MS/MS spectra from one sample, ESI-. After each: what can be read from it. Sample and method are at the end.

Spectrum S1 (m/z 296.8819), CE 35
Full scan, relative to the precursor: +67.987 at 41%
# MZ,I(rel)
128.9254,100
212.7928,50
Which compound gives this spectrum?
Reads as inorganic or metal-containing ion. This scan alone may not settle the call. Eluted at 11.1 min.

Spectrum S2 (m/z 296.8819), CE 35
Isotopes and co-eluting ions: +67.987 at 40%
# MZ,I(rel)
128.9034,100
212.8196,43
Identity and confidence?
Reads as inorganic or metal-containing ion. This scan alone may not settle the call. Eluted at 11.1 min.

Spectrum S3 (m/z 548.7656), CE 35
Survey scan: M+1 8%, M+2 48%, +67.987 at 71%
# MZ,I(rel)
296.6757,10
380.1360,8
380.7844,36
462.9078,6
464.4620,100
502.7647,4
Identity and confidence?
Reads as inorganic or metal-containing ion. This scan alone may not settle the call. Eluted at 11.2 min.

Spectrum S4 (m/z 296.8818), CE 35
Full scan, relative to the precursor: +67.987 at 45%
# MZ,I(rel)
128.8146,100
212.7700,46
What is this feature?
Reads as inorganic or metal-containing ion. This scan alone may not settle the call. Eluted at 11.2 min.

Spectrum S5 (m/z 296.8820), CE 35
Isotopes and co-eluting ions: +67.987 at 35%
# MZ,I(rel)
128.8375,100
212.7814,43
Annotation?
Reads as inorganic or metal-containing ion. This scan alone may not settle the call. Eluted at 11.2 min.

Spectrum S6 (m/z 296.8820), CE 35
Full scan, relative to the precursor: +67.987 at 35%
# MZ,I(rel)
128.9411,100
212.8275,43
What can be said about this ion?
Reads as inorganic or metal-containing ion. This scan alone may not settle the call. Eluted at 11.2 min.

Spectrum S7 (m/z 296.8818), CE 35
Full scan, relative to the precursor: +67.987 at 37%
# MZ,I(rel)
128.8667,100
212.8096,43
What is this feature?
Reads as inorganic or metal-containing ion. This scan alone may not settle the call. Eluted at 11.3 min.

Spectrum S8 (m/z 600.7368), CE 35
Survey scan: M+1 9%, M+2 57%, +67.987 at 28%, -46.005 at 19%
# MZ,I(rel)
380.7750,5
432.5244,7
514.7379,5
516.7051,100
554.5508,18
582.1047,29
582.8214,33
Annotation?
Reads as inorganic or metal-containing ion. Eluted at 11.3 min.

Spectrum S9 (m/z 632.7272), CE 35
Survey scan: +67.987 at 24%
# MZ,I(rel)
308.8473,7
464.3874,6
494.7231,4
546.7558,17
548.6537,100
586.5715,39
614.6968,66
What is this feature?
Reads as inorganic or metal-containing ion. Eluted at 11.3 min.

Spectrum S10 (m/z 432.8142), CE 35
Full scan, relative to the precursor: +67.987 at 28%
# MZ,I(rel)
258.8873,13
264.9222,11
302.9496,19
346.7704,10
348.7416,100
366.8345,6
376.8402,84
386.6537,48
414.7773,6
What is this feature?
Reads as inorganic or metal-containing ion. Eluted at 11.3 min.

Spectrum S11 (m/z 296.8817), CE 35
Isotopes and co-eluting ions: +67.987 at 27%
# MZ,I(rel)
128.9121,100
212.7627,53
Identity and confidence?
Reads as inorganic or metal-containing ion. This scan alone may not settle the call. Eluted at 11.3 min.

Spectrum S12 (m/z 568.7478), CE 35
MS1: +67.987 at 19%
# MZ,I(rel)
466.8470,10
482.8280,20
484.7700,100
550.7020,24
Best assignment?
Reads as inorganic or metal-containing ion. Eluted at 11.3 min.

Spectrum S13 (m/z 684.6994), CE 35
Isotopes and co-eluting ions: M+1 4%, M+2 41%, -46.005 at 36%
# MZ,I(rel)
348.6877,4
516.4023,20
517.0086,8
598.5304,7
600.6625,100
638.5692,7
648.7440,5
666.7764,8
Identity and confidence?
Reads as inorganic or metal-containing ion. Eluted at 11.4 min.

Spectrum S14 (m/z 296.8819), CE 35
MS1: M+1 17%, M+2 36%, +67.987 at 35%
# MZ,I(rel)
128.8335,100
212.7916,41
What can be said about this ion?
Reads as inorganic or metal-containing ion. This scan alone may not settle the call. Eluted at 11.4 min.

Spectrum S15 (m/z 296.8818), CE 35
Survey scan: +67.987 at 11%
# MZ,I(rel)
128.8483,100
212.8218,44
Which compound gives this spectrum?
Reads as inorganic or metal-containing ion. This scan alone may not settle the call. Eluted at 11.4 min.

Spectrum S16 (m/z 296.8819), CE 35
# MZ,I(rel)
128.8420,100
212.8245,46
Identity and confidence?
Reads as inorganic or metal-containing ion. Eluted at 11.4 min.

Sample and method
Listed for the study as a whole: Petroselinum crispum, blank sample
MS platform: LTQ-FT (Thermo Fisher Scientific)
Run details: cultivar: Paramount; tissue: root; organism: Petroselinum crispum; treatment: cultivation shelf grown
Data set: LC-MS analysis of parsley
